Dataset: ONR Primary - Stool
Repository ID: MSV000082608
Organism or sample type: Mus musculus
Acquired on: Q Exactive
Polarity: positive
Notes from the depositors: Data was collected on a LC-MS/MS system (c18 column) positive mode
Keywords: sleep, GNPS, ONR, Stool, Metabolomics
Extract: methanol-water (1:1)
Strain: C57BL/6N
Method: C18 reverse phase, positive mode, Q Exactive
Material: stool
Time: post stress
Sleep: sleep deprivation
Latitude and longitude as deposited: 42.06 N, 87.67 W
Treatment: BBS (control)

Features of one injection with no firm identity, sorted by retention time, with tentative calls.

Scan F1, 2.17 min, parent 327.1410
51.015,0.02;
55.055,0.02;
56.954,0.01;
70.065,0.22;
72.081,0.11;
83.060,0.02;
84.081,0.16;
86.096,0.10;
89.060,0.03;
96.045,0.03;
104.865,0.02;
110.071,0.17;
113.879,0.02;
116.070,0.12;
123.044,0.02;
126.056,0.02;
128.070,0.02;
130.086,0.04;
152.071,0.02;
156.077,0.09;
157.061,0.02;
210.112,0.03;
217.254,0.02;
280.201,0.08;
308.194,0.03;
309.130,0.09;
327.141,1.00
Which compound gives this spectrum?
Losses from the precursor: H2O to 309.130. Tentative formulas, best first: C12H19N6O5+, score 0.83. The first would be C12H18N6O5 as [M+H]+. Assuming C12H19N6O5+: main product ions: 309.130 C12H17N6O4+, 157.061 C6H9N2O3+, 156.077 C6H10N3O2+, 152.071 C8H10NO2+, 130.086 C6H12NO2+, 128.070 C6H10NO2+, 126.056 C6H8NO2+, 123.044 C7H7O2+, 116.070 C5H10NO2+, 110.071 C5H8N3+, 96.045 C5H6NO+, 89.060 C4H9O2+, 86.096 C5H12N+, 84.081 C5H10N+, 83.060 C4H7N2+, 72.081 C4H10N+, 70.065 C4H8N+, 55.055 C4H7+.

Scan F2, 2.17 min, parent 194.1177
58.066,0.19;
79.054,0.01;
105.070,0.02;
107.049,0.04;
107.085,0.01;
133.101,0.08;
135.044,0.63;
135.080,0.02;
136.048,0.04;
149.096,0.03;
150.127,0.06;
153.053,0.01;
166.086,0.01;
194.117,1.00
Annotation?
Tentatively (4-carboxyphenyl)methyl-trimethylazanium, C[N+](C)(C)Cc1ccc(C(=O)O)cc1 or a related isomer (C11H16NO2, [M]+). (p = 0.52).
Peaks:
58.066 C3H8N+
107.049 C7H7O+ (loss of C4H9NO)
133.101 C10H13+ (loss of CH3NO2)
135.044 C8H7O2+ (loss of C3H9N)
149.096 C10H13O+ (loss of CH3NO)
150.127 C10H16N+ (loss of CO2)
194.117 C11H16NO2+ precursor
Chance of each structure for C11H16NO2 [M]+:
(4-carboxyphenyl)methyl-trimethylazanium, C[N+](C)(C)Cc1ccc(C(=O)O)cc1 0.48
(3-carboxyphenyl)methyl-trimethylazanium, C[N+](C)(C)Cc1cccc(C(=O)O)c1 0.06
something else 0.46

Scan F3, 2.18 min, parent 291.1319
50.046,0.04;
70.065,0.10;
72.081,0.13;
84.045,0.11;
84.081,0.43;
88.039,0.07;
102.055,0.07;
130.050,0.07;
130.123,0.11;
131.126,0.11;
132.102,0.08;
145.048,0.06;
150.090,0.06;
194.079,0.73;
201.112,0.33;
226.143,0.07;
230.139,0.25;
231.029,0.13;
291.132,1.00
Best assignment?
Ion formula probably C13H20N2NaO4+. (p = 0.72).
Peaks:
70.065 C4H8N+
72.081 C4H10N+
84.045 C4H6NO+
84.081 C5H10N+
88.039 C3H6NO2+
102.055 C4H8NO2+
130.050 C5H8NO3+
130.123 C7H16NO+
132.102 C6H14NO2+
150.090 C7H13NNaO+
194.079 C8H13NNaO3+ (loss of C5H7NO)
201.112 C10H17O4+ (loss of C3H3N2Na)
226.143 C12H20NO3+ (loss of CNNaO)
291.132 C13H20N2NaO4+ precursor
Chance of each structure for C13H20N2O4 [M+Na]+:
CC(=O)N1CCCC(C(=O)N2CCCC2C(=O)O)C1 0.21
CC(=O)N1CCC(C(=O)N2CCCC2C(=O)O)CC1 0.06
something else 0.73

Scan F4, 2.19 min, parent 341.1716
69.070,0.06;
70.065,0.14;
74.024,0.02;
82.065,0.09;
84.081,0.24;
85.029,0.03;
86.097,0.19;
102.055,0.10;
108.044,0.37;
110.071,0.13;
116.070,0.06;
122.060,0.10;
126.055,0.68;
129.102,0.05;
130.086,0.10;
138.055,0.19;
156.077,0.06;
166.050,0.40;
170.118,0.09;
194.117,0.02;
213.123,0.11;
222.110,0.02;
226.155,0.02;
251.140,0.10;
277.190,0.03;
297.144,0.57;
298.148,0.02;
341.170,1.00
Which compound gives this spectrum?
Ion formula probably C16H25N2O6+. A better scan would help confirm this. (p = 0.76).
Peaks:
69.070 C5H9+
70.065 C4H8N+
82.065 C5H8N+
84.081 C5H10N+
85.029 C4H5O2+
86.097 C5H12N+
102.055 C4H8NO2+
108.044 C6H6NO+
116.070 C5H10NO2+
122.060 C7H8NO+
126.055 C6H8NO2+
129.102 C6H13N2O+
130.086 C6H12NO2+
138.055 C7H8NO2+
166.050 C8H8NO3+
170.118 C9H16NO2+
213.123 C10H17N2O3+
251.140 C13H19N2O3+ (loss of C3H6O3)
297.144 C14H21N2O5+ (loss of C2H4O)
341.170 C16H25N2O6+ precursor
Chance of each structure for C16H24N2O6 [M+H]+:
Miridesap, O=C(O)C1CCCN1C(=O)CCCCC(=O)N1CCCC1C(=O)O 0.41
something else 0.59

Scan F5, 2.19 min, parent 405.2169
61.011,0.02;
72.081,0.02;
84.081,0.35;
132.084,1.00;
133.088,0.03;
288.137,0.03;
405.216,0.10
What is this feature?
Small ions: 84.081 C5H10N+. Tentative formulas, best first: C17H33N4O5S+, score 0.13.

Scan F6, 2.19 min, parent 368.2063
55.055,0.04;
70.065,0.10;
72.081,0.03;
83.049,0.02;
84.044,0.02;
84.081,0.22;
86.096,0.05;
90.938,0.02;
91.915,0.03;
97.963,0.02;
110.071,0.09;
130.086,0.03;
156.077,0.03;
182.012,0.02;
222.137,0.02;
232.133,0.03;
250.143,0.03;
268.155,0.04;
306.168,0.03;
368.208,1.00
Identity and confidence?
Ion formula probably C19H30NO6+. This ion alone may not settle the call. (p = 0.57).
Peaks:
55.055 C4H7+
70.065 C4H8N+
72.081 C4H10N+
83.049 C5H7O+
84.044 C4H6NO+
84.081 C5H10N+
86.096 C5H12N+
130.086 C6H12NO2+
232.133 C14H18NO2+
250.143 C14H20NO3+
268.155 C14H22NO4+
368.208 C19H30NO6+ precursor

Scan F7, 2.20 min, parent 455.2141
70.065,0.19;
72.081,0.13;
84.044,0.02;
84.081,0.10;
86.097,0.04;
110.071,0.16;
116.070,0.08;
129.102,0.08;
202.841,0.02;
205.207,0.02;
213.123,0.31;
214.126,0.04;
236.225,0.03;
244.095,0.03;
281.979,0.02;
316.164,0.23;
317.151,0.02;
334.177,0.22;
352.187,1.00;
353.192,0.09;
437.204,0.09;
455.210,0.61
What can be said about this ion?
Small ions: 129.102 C6H13N2O+, 116.070 C5H10NO2+, 110.071 C5H8N3+, 84.081 C5H10N+, 72.081 C4H10N+, 70.065 C4H8N+. Tentative formulas, best first: C20H31N4O8+, score 0.15.

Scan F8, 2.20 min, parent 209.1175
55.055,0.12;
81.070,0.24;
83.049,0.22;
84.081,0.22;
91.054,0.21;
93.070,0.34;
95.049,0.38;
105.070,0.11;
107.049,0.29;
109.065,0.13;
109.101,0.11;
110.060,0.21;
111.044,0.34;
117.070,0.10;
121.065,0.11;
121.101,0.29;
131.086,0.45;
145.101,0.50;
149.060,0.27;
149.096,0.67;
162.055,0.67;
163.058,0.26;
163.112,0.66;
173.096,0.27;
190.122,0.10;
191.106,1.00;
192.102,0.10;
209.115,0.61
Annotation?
Losses from the precursor: H2O to 191.106, CH2O2 to 163.112, C2H4O2 to 149.096, CH2O2 + H2O to 145.101. Small ions: 163.112 C11H15O+, 149.096 C10H13O+, 145.101 C11H13+, 131.086 C10H11+, 121.101 C9H13+, 121.065 C8H9O+, 117.070 C9H9+, 111.044 C6H7O2+, 109.101 C8H13+, 109.065 C7H9O+, 107.049 C7H7O+, 105.070 C8H9+, 95.049 C6H7O+, 93.070 C7H9+, 91.054 C7H7+, 84.081 C5H10N+, 83.049 C5H7O+, 81.070 C6H9+, 55.055 C4H7+.

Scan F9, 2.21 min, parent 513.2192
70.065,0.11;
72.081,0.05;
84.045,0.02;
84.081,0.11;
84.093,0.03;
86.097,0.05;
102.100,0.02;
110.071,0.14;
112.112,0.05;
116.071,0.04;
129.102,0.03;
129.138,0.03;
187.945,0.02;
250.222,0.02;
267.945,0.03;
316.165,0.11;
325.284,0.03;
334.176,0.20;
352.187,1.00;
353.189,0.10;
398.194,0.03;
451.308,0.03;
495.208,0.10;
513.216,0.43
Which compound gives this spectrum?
Losses from the precursor: H2O to 495.208. Small ions: 110.071 C5H8N3+, 84.081 C5H10N+, 70.065 C4H8N+. Tentative formulas, best first: C23H37N4O5S2+, score 0.21.

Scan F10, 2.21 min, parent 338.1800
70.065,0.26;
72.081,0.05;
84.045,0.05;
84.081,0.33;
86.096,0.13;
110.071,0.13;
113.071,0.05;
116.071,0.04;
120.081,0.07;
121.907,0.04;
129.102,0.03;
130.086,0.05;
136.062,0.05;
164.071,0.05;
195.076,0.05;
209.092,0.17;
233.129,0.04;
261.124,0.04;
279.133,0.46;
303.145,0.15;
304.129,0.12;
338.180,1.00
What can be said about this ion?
Small ions: 136.062 C5H6N5+, 129.102 C6H13N2O+, 120.081 C8H10N+, 116.071 C5H10NO2+, 113.071 C5H9N2O+, 110.071 C5H8N3+, 86.096 C5H12N+, 84.081 C5H10N+, 84.045 C4H6NO+, 72.081 C4H10N+, 70.065 C4H8N+.

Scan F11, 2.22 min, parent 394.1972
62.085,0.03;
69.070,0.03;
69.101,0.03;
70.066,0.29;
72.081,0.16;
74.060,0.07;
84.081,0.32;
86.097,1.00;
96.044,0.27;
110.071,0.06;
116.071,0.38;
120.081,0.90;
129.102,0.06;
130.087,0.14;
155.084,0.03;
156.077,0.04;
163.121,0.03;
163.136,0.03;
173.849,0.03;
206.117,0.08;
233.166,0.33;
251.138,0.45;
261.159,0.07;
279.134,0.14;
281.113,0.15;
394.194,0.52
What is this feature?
Small ions: 130.087 C6H12NO2+, 129.102 C6H13N2O+, 120.081 C8H10N+, 116.071 C5H10NO2+, 110.071 C5H8N3+, 96.044 C5H6NO+, 86.097 C5H12N+, 84.081 C5H10N+, 74.060 C3H8NO+, 72.081 C4H10N+, 70.066 C4H8N+. Tentative formulas, best first: C19H28N3O6+, score 0.47.

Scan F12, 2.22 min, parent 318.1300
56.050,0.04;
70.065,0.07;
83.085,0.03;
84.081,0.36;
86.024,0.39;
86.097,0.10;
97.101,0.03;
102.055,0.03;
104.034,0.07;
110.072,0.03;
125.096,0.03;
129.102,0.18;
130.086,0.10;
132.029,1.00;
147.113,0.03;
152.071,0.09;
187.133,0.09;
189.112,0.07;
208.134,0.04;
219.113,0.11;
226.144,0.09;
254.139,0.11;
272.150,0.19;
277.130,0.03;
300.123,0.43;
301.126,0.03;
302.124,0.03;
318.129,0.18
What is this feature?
Small ions: 152.071 C8H10NO2+, 130.086 C6H12NO2+, 104.034 C3H6NO3+, 86.097 C5H12N+, 86.024 C3H4NO2+, 84.081 C5H10N+, 70.065 C4H8N+.

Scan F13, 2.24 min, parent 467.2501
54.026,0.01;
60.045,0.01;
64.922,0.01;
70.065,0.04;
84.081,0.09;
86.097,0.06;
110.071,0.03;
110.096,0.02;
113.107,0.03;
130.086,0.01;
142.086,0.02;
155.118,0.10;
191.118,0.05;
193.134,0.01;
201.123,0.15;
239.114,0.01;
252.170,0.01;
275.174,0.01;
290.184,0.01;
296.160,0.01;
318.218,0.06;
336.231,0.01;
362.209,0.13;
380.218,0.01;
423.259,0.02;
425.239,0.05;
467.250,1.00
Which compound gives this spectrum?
C22H35N4O7+; most likely C22H34N4O7 as [M+H]+. No structure assigned. A better scan would help confirm this. (p = 0.71).
Peaks:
60.045 C2H6NO+
70.065 C4H8N+
84.081 C5H10N+
86.097 C5H12N+
110.071 C5H8N3+
110.096 C7H12N+
113.107 C6H13N2+
130.086 C6H12NO2+
142.086 C7H12NO2+
155.118 C8H15N2O+
191.118 C11H15N2O+
193.134 C11H17N2O+
201.123 C9H17N2O3+
239.114 C10H15N4O3+
252.170 C13H22N3O2+
275.174 C16H23N2O2+
296.160 C14H22N3O4+
318.218 C18H28N3O2+
380.218 C19H30N3O5+ (loss of C3H5NO2)
423.259 C21H35N4O5+ (loss of CO2)
425.239 C20H33N4O6+ (loss of C2H2O)
467.250 C22H35N4O7+ precursor

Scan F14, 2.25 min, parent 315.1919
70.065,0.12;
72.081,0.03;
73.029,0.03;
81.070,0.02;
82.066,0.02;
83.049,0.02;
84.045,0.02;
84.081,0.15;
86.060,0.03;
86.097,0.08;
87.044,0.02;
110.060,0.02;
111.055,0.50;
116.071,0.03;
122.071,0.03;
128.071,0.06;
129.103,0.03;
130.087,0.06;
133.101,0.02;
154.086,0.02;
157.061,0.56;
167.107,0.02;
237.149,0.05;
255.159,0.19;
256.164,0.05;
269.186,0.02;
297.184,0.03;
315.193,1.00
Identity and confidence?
Small ions: 157.061 C6H9N2O3+, 128.071 C6H10NO2+, 111.055 C5H7N2O+, 86.097 C5H12N+, 86.060 C4H8NO+, 84.081 C5H10N+, 70.065 C4H8N+.

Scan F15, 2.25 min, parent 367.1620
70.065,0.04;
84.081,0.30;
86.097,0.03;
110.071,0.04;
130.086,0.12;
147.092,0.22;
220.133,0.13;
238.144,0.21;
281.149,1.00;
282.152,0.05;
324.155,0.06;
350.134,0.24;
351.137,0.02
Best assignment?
Ion formula probably C16H23N4O6+. A better scan would help confirm this. (p = 0.78).
Peaks:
84.081 C5H10N+
110.071 C5H8N3+
130.086 C6H12NO2+
147.092 C9H11N2+
220.133 C13H18NO2+
238.144 C13H20NO3+
281.149 C14H21N2O4+ (loss of C2H2N2O2)
324.155 C15H22N3O5+ (loss of HNCO)
350.134 C16H20N3O6+ (loss of NH3)

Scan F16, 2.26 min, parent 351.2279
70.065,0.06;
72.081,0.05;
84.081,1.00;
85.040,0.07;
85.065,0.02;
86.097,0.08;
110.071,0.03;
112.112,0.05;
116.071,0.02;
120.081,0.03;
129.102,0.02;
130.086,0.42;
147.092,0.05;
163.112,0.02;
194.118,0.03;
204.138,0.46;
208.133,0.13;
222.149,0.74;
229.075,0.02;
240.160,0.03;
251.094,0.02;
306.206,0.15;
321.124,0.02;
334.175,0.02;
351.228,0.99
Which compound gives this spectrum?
Tentative formulas, best first: C19H31N2O4+, score 0.77. The first would be C19H30N2O4 as [M+H]+. Assuming C19H31N2O4+: main product ions: 306.206 C18H28NO3+, 222.149 C13H20NO2+, 208.133 C12H18NO2+, 204.138 C13H18NO+, 147.092 C9H11N2+, 130.086 C6H12NO2+, 112.112 C7H14N+, 86.097 C5H12N+, 85.040 C3H5N2O+, 84.081 C5H10N+, 72.081 C4H10N+, 70.065 C4H8N+.

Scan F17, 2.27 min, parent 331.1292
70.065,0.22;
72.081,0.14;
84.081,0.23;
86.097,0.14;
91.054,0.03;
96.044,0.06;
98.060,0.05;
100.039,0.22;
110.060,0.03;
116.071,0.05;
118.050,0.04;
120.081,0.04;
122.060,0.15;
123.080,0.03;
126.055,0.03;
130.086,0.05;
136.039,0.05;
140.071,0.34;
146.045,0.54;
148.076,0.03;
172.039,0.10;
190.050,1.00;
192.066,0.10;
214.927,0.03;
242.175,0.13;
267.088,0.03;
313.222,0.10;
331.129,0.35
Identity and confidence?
Small ions: 140.071 C7H10NO2+, 130.086 C6H12NO2+, 122.060 C7H8NO+, 116.071 C5H10NO2+, 100.039 C4H6NO2+, 96.044 C5H6NO+, 86.097 C5H12N+, 84.081 C5H10N+, 72.081 C4H10N+, 70.065 C4H8N+. Tentative formulas, best first: C17H19N2O5+, score 0.31.

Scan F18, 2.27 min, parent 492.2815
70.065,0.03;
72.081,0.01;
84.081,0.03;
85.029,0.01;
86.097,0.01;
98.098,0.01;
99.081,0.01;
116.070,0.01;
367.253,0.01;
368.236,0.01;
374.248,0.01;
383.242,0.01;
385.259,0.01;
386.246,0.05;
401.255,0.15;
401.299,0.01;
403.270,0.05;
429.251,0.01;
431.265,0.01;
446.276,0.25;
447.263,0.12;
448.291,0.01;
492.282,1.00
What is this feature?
C24H38N5O6+; most likely C24H37N5O6 as [M+H]+. No structure assigned. (p = 0.74).
Peaks:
70.065 C4H8N+
84.081 C5H10N+
401.255 C22H33N4O3+ (loss of C2H5NO3)
403.270 C22H35N4O3+ (loss of C2H3NO3)
431.265 C23H35N4O4+ (loss of CH3NO2)
446.276 C23H36N5O4+ (loss of CH2O2)
448.291 C23H38N5O4+ (loss of CO2)
492.282 C24H38N5O6+ precursor
Chance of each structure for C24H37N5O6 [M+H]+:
O=COCN1CCCN2CCN(CC(=O)O)CCCN(CC1)CC(Cc1ccc([N+](=O)[O-])cc1)C2 0.35
something else 0.65

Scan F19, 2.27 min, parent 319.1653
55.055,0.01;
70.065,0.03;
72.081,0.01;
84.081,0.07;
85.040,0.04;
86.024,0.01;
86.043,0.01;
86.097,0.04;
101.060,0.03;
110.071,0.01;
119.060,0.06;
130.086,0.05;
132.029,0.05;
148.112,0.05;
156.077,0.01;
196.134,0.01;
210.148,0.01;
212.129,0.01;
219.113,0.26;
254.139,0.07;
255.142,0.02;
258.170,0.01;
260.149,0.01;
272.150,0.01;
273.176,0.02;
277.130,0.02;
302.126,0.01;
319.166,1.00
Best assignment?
Ion formula probably C17H23N2O4+. A better scan would help confirm this. (p = 0.69).
Peaks:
55.055 C4H7+
70.065 C4H8N+
72.081 C4H10N+
84.081 C5H10N+
85.040 C3H5N2O+
86.024 C3H4NO2+
86.097 C5H12N+
101.060 C5H9O2+
119.060 C7H7N2+
130.086 C6H12NO2+
132.029 C4H6NO4+
148.112 C10H14N+
210.148 C12H20NO2+
219.113 C12H15N2O2+
254.139 C13H20NO4+ (loss of C4H3N)
319.166 C17H23N2O4+ precursor
